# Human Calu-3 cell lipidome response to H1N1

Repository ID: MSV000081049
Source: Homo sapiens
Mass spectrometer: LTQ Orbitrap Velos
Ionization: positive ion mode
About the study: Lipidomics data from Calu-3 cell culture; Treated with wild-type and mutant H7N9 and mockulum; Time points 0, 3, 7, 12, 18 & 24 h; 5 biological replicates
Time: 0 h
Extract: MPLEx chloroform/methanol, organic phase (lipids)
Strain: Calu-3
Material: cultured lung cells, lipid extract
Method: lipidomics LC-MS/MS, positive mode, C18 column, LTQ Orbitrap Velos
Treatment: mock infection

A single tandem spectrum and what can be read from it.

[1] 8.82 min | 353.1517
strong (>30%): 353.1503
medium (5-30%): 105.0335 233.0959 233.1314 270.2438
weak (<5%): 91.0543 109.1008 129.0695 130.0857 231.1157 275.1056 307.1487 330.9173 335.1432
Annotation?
Precursor loses C6H6 to 275.1056. By mass alone: 129.0695 C10H9+, 109.1008 C8H13+, 91.0543 C7H7+. Candidate ion formulas, none certain: C17H25N2O4S+ 0.28. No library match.
